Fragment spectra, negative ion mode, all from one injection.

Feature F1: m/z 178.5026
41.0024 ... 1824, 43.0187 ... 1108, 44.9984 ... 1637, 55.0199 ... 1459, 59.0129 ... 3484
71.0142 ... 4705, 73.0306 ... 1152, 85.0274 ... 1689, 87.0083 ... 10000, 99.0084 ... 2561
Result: Unassigned. The spectrum may be mixed. It comes off at 6.4 min.

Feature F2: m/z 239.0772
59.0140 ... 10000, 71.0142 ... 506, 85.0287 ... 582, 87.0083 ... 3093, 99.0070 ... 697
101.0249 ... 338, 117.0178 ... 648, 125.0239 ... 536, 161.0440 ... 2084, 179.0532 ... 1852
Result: [M+CH3COO]- of C6H12O6; probably myo-Inositol, OC1C(O)C(O)C(O)C(O)C1O or a near isomer. Likely class: Organooxygen compounds. It comes off at 6.4 min.
Possible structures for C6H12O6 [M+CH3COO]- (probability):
- 0.71 myo-Inositol, OC1C(O)C(O)C(O)C(O)C1O
- 0.29 other
Fragment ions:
- 59.0140: C2H3O2-
- 71.0142: C3H3O2-
- 85.0287: C4H5O2-
- 87.0083: C3H3O3-
- 125.0239: C6H5O3-
- 161.0440: C6H9O5- (C2H6O3 lost)

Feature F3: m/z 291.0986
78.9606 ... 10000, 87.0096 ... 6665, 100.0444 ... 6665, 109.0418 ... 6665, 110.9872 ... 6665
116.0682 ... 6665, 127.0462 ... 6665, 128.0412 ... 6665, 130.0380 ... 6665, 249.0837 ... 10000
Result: Ion formula probably C14H15N2O5-. Another ion of the same compound would help confirm this. Much of the strong signal is not assigned to this ion. It comes off at 6.4 min.

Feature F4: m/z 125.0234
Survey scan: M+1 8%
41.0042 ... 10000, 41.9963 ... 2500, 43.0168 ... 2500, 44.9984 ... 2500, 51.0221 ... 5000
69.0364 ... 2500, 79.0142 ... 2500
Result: The ion is C6H5O3-. It comes off at 6.4 min.

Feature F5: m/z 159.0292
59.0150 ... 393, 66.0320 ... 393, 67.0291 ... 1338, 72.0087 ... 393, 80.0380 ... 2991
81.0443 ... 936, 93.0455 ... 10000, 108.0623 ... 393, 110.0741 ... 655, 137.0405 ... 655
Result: The ion is C6H7O5-. This scan alone may not settle the call. Much of the strong signal is not assigned to this ion. It comes off at 6.4 min.

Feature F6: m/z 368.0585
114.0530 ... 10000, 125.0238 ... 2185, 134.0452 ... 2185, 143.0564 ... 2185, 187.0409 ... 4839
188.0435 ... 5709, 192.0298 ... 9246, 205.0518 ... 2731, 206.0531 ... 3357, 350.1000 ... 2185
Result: No annotation. It comes off at 6.4 min.

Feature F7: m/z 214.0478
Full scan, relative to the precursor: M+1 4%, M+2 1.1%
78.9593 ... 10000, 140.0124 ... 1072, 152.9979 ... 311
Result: The ion is C5H13NO6P-. Likely class: Glycerophospholipids. It comes off at 6.4 min.
Fragment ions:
- 78.9593: O3P-
- 140.0124: C2H7NO4P- (C3H6O2 lost)

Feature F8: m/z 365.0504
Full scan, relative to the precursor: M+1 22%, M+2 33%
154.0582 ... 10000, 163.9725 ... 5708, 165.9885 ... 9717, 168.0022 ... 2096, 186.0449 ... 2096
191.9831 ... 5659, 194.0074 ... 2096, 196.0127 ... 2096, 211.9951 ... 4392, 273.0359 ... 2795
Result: Ion formula probably C8H19N2O10P2-. Another ion of the same compound would help confirm this. It comes off at 6.4 min.
Fragment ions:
- 186.0449: C4H14NO3P2-
- 191.9831: CH8NO6P2-
- 211.9951: C4H7NO7P-

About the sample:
Organism: Homo sapiens
Acquired on: ABI Sciex 6600 TripleTOF
Genotype: wild type
Strain: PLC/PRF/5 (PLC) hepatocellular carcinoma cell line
Material: Cultured cells
Run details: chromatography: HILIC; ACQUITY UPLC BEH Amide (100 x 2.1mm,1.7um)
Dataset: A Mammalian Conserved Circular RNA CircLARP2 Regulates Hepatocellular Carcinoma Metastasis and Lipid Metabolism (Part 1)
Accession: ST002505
